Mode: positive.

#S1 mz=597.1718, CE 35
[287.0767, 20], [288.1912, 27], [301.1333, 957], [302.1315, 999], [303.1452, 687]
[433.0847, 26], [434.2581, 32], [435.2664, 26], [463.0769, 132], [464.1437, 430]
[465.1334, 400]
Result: Tentative composition C27H31O15+. The selected precursor is its M+2 isotope peak. tR 46.5 min.

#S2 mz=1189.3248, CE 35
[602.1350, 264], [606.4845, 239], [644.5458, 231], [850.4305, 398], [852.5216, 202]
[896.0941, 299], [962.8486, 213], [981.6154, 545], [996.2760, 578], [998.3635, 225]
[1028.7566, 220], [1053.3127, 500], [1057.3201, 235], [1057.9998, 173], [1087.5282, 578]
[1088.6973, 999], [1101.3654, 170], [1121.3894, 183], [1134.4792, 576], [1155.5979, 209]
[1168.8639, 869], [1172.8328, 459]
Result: Tentative composition C54H61O30+. This scan alone may not settle the call. Much of the strong signal is not assigned to this ion. tR 46.5 min.

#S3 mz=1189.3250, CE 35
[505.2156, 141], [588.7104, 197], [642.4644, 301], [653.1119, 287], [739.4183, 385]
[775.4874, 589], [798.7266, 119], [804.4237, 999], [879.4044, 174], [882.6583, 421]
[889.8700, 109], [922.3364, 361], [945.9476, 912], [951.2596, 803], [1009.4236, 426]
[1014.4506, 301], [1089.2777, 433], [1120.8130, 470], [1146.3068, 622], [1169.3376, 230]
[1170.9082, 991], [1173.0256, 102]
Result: Tentative composition C54H61O30+. This scan alone may not settle the call. Much of the strong signal is not assigned to this ion. tR 46.6 min.

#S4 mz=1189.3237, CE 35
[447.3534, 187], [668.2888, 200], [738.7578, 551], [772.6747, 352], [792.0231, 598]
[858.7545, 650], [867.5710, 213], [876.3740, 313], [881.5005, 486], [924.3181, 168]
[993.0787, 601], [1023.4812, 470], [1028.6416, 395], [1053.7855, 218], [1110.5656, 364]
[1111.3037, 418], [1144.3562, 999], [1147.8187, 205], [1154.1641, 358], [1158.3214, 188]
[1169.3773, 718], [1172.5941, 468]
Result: Tentative composition C54H61O30+. This scan alone may not settle the call. Much of the strong signal is not assigned to this ion. tR 46.6 min.

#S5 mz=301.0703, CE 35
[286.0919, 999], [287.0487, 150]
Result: Tentative composition C16H13O6+. This scan alone may not settle the call. Much of the strong signal is not assigned to this ion. tR 46.6 min.

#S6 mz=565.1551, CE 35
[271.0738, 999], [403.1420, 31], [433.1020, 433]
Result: Tentative composition C26H29O14+. This scan alone may not settle the call. tR 46.6 min.

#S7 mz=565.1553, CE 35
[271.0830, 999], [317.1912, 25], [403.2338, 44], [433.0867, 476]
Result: Tentative composition C26H29O14+. This scan alone may not settle the call. tR 46.7 min.

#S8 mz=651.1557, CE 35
[271.0961, 999] "C16H15O4+", [433.0934, 228], [489.2898, 29], [519.2578, 110], [633.2509, 20]
Result: Tentative composition C29H31O17+. This scan alone may not settle the call. Confidence 0.90. tR 46.7 min.
Structure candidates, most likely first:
  Apigenin 7-O-(6''-malonyl-apiosyl-glucoside), O=C(O)CC(=O)OCC1OC(OCC2OC(Oc3cc(O)c4c(=O)cc(-c5ccc(O)cc5)oc4c3)C(O)C(O)C2O)C(O)C1O as [M+H]+, p=15%
  O=C(O)CC(=O)OCC1OC(Oc2cc3c(O)cc(O)cc3[o+]c2-c2ccc(O)cc2)C(OC2OCC(O)C(O)C2O)C(O)C1O as [M]+, p=11%
  Malonylapiin, O=C(O)CC(=O)OCC1OC(Oc2cc(O)c3c(=O)cc(-c4ccc(O)cc4)oc3c2)C(OC2OCC(O)(CO)C2O)C(O)C1O as [M+H]+, p=9%
  none of these, p=65%

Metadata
Listed for the study as a whole: Petroselinum crispum, blank sample
Acquired on: LTQ-FT (Thermo Fisher Scientific)
Sample metadata: treatment: cultivation shelf grown, 34S labeled; cultivar: Paramount; organism: Petroselinum crispum; tissue: shoot
Dataset: LC-MS analysis of parsley
